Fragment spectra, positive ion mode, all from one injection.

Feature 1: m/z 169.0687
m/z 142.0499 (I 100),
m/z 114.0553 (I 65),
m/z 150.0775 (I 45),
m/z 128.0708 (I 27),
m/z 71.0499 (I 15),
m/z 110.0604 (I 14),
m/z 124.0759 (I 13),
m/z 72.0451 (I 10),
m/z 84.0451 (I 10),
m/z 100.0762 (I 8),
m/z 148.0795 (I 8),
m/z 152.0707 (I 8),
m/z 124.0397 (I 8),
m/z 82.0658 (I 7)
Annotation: No confident formula. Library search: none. It comes off at 233 s.

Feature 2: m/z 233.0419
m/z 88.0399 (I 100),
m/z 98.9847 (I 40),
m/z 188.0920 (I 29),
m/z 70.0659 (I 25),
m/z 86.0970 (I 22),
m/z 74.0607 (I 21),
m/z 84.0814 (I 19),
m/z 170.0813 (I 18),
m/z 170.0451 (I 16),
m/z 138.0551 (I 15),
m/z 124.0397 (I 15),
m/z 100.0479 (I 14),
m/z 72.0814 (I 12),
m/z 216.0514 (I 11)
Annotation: Small ions: 170.0451 C7H8NO4+, 88.0399 C3H6NO2+. No confident formula. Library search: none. It comes off at 234 s.

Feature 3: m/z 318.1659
m/z 86.0970 (I 100) <C5H12N+>,
m/z 143.1180 (I 73) <C7H15N2O+ loss of C6H9NO5>,
m/z 70.0658 (I 44) <C4H8N+>,
m/z 148.0604 (I 42) <C5H10NO4+ loss of C8H14N2O2>,
m/z 187.1077 (I 25) <C8H15N2O3+ loss of C5H9NO3>,
m/z 171.1128 (I 16) <C8H15N2O2+ loss of C5H9NO4>,
m/z 84.0450 (I 13) <C4H6NO+>,
m/z 130.0500 (I 13) <C5H8NO3+ loss of C8H16N2O3>,
m/z 72.0815 (I 12) <C4H10N+>,
m/z 247.1108 (I 12),
m/z 102.0554 (I 10) <C4H8NO2+>,
m/z 104.0533 (I 9),
m/z 141.1023 (I 6) <C7H13N2O+ loss of C6H11NO5>,
m/z 229.1189 (I 6) <C10H17N2O4+ loss of C3H7NO2>
Annotation: Tentatively Leu-Gly-Glu, CC(C)CC(N)C(=O)NCC(=O)NC(CCC(=O)O)C(=O)O or a related isomer (C13H23N3O6, [M+H]+). Class: Polypeptides. Confidence 0.51. It comes off at 234 s.

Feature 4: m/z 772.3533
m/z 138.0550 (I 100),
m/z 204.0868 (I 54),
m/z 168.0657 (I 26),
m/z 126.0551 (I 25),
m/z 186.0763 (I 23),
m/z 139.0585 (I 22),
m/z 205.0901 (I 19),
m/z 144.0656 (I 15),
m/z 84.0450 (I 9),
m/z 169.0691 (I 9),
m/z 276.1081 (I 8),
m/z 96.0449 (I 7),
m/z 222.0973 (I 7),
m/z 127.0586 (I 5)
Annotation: Small ions: 168.0657 C8H10NO3+, 144.0656 C6H10NO3+, 138.0550 C7H8NO2+, 126.0551 C6H8NO2+, 96.0449 C5H6NO+, 84.0450 C4H6NO+. No confident formula. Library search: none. It comes off at 235 s.

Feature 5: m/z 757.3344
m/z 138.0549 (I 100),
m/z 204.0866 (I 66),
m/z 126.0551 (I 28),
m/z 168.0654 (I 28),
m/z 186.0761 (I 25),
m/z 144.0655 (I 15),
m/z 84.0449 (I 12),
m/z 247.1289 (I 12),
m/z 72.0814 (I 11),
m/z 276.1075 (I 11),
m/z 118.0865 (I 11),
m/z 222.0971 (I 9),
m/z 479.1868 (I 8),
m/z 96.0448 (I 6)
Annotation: Small ions: 168.0654 C8H10NO3+, 144.0655 C6H10NO3+, 138.0549 C7H8NO2+, 126.0551 C6H8NO2+, 118.0865 C5H12NO2+, 96.0448 C5H6NO+, 84.0449 C4H6NO+, 72.0814 C4H10N+. No confident formula. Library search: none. It comes off at 235 s.

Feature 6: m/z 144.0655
m/z 100.0220 (I 100),
m/z 118.9676 (I 40),
m/z 100.0398 (I 40) <C4H6NO2+ loss of C2H4O>,
m/z 100.0479 (I 40),
m/z 128.0707 (I 39),
m/z 128.0344 (I 37) <C5H6NO3+ loss of CH4>,
m/z 100.0762 (I 34) <C5H10NO+ loss of CO2>,
m/z 81.0341 (I 33) <C5H5O+ loss of CH5NO2>,
m/z 72.0451 (I 29) <C3H6NO+ loss of C3H4O2>,
m/z 110.0604 (I 28),
m/z 111.0444 (I 28),
m/z 82.0293 (I 27) <C4H4NO+ loss of C2H6O2>,
m/z 82.0658 (I 27) <C5H8N+ loss of CH2O3>,
m/z 83.0498 (I 26) <C5H7O+ loss of CH3NO2>
Annotation: Ion formula C6H10NO3+; adduct and structure open. Confidence 0.99. It comes off at 236 s.

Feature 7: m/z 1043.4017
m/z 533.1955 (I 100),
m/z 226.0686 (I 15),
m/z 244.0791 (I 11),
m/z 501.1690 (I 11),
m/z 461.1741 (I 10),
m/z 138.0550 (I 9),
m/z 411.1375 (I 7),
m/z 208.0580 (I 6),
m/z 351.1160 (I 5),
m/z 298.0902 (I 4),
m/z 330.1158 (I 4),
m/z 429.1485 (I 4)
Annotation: Tentative composition C40H68N4NaO26+. Another ion of the same compound would help confirm this. Some main peaks are unassigned, so the spectrum may be mixed. It comes off at 236 s.

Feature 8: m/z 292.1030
m/z 157.0496 (I 100) <C7H9O4+ loss of C4H9NO4>,
m/z 142.0499 (I 86) <C6H8NO3+ loss of C5H10O5>,
m/z 250.0920 (I 66) <C9H16NO7+ loss of C2H2O>,
m/z 202.0708 (I 64) <C8H12NO5+ loss of C3H6O3>,
m/z 114.0553 (I 60) <C5H8NO2+ loss of C6H10O6>,
m/z 74.0607 (I 58) <C3H8NO+>,
m/z 107.0495 (I 57) <C7H7O+ loss of C4H11NO7>,
m/z 135.0441 (I 55) <C8H7O2+ loss of C3H11NO6>,
m/z 160.0606 (I 54) <C6H10NO4+ loss of C5H8O4>,
m/z 171.0651 (I 50) <C8H11O4+ loss of C3H7NO4>,
m/z 84.0450 (I 49) <C4H6NO+>,
m/z 187.0597 (I 44) <C8H11O5+ loss of C3H7NO3>,
m/z 169.0497 (I 44) <C8H9O4+ loss of C3H9NO4>,
m/z 97.0290 (I 44) <C5H5O2+ loss of C6H13NO6>
Annotation: C11H18NO8+; most likely C11H17NO8 as [M+H]+. No structure assigned. Confidence 0.74. It comes off at 237 s.

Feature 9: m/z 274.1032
m/z 274.1033 (I 100) <C10H16N3O6+ precursor>,
m/z 70.0658 (I 24) <C4H8N+>,
m/z 86.0970 (I 22) <C5H12N+ loss of C5H4N2O6>,
m/z 159.0764 (I 10) <C6H11N2O3+ loss of C4H5NO3>,
m/z 175.1190 (I 8),
m/z 113.0712 (I 8) <C5H9N2O+ loss of C5H7NO5>,
m/z 88.0398 (I 7) <C3H6NO2+ loss of C7H10N2O4>,
m/z 115.0869 (I 7) <C5H11N2O+ loss of C5H5NO5>,
m/z 228.0979 (I 7) <C9H14N3O4+ loss of CH2O2>,
m/z 158.0924 (I 6) <C6H12N3O2+ loss of C4H4O4>,
m/z 134.0449 (I 5) <C4H8NO4+ loss of C6H8N2O2>,
m/z 161.0921 (I 5) <C6H13N2O3+ loss of C4H3NO3>,
m/z 183.0765 (I 5) <C8H11N2O3+ loss of C2H5NO3>,
m/z 196.0724 (I 5) <C8H10N3O3+ loss of C2H6O3>
Annotation: Tentative composition C10H16N3O6+. Confidence 0.81. It comes off at 238 s.

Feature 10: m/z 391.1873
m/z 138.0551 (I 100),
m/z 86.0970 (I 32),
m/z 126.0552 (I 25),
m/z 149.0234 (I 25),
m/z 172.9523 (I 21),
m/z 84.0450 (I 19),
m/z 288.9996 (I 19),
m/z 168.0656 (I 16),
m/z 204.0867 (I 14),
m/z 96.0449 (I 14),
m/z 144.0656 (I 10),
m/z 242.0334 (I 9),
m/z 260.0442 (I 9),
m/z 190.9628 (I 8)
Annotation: Small ions: 168.0656 C8H10NO3+, 144.0656 C6H10NO3+, 138.0551 C7H8NO2+, 126.0552 C6H8NO2+, 96.0449 C5H6NO+, 86.0970 C5H12N+, 84.0450 C4H6NO+. No confident formula. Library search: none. It comes off at 241 s.

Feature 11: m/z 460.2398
m/z 86.0971 (I 100) <C5H12N+>,
m/z 129.1025 (I 88) <C6H13N2O+>,
m/z 84.0814 (I 67) <C5H10N+>,
m/z 70.0659 (I 65) <C4H8N+>,
m/z 147.0767 (I 52) <C5H11N2O3+>,
m/z 84.0450 (I 47) <C4H6NO+>,
m/z 130.0502 (I 39) <C5H8NO3+>,
m/z 116.0709 (I 36) <C5H10NO2+>,
m/z 72.0815 (I 35) <C4H10N+>,
m/z 133.0604 (I 25) <C4H9N2O3+>,
m/z 244.0932 (I 24) <C9H14N3O5+>,
m/z 102.0556 (I 22) <C4H8NO2+>,
m/z 201.0871 (I 20) <C8H13N2O4+>,
m/z 217.1179 (I 19) <C9H17N2O4+>
Annotation: C19H34N5O8+; most likely C19H33N5O8 as [M+H]+. No structure assigned. Confidence 0.86. It comes off at 241 s.

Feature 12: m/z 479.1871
m/z 138.0550 (I 100) <C7H8NO2+>,
m/z 139.0585 (I 36),
m/z 126.0551 (I 27) <C6H8NO2+>,
m/z 204.0867 (I 25) <C8H14NO5+>,
m/z 140.0601 (I 20),
m/z 168.0656 (I 19) <C8H10NO3+>,
m/z 206.0914 (I 17),
m/z 186.0762 (I 16) <C8H12NO4+>,
m/z 144.0656 (I 14) <C6H10NO3+>,
m/z 205.0901 (I 14),
m/z 84.0450 (I 12) <C4H6NO+>,
m/z 96.0449 (I 11) <C5H6NO+>,
m/z 169.0691 (I 9),
m/z 127.0586 (I 8)
Annotation: [M+H-H2O]+ of C19H32N2O13; probably (NAG)(NAM)-None, CC(=O)NC1C(OC2C(CO)OC(O)C(NC(C)=O)C2OC(C)C(=O)O)OC(CO)C(O)C1O or a near isomer. Class: Organooxygen compounds. Confidence 0.78. It comes off at 242 s.
Candidates, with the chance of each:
(NAG)(NAM)-None, CC(=O)NC1C(OC2C(CO)OC(O)C(NC(C)=O)C2OC(C)C(=O)O)OC(CO)C(O)C1O as [M+H-H2O]+, p=0.14
(NAG)(anNAM)-None, CC(=O)NC1C(OC2C3COC(O3)C(NC(C)=O)C2OC(C)C(=O)O)OC(CO)C(O)C1O as [M+H]+, p=0.04
something else, p=0.82

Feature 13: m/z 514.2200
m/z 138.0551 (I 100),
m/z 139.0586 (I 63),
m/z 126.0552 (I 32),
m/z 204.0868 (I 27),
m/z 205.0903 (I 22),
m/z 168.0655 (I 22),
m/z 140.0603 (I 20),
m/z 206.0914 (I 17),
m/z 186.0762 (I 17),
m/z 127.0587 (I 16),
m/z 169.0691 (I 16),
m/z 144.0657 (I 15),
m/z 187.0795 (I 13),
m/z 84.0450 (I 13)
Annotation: Small ions: 168.0655 C8H10NO3+, 144.0657 C6H10NO3+, 138.0551 C7H8NO2+, 126.0552 C6H8NO2+, 84.0450 C4H6NO+. No confident formula. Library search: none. It comes off at 242 s.

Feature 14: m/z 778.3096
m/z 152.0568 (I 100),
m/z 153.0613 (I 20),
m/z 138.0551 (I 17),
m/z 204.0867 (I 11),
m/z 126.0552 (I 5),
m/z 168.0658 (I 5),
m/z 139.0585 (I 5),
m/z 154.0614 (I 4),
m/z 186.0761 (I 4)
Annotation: Small ions: 138.0551 C7H8NO2+, 126.0552 C6H8NO2+. No confident formula. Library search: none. It comes off at 243 s.

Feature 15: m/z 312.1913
m/z 70.0659 (I 100) <C4H8N+>,
m/z 213.1236 (I 52) <C10H17N2O3+ loss of C5H9NO>,
m/z 120.0811 (I 33) <C8H10N+ loss of C7H16N2O4>,
m/z 197.1290 (I 26) <C10H17N2O2+ loss of C5H9NO2>,
m/z 110.0716 (I 24) <C5H8N3+>,
m/z 172.9523 (I 21),
m/z 116.0709 (I 20) <C5H10NO2+ loss of C10H16N2O2>,
m/z 169.1335 (I 18) <C9H17N2O+ loss of C6H9NO3>,
m/z 195.1129 (I 16) <C10H15N2O2+ loss of C5H11NO2>,
m/z 288.9993 (I 15),
m/z 312.1951 (I 14) <C15H26N3O4+ precursor>,
m/z 72.0816 (I 14) <C4H10N+>,
m/z 175.1198 (I 9),
m/z 84.0449 (I 9) <C4H6NO+>
Annotation: [M+H]+ of C15H25N3O4; probably Val-pro-pro, CC(C)C(N)C(=O)N1CCCC1C(=O)N1CCCC1C(=O)O or a near isomer. Class: Polypeptides. Confidence 0.82. It comes off at 245 s.
Candidates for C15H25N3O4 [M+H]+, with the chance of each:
Val-pro-pro, CC(C)C(N)C(=O)N1CCCC1C(=O)N1CCCC1C(=O)O, p=0.36
something else, p=0.64

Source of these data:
Source: Streptomyces clavuligerus
Run details: strain: ATCC 27064
Project: Streptomyces clavuligerus Lab
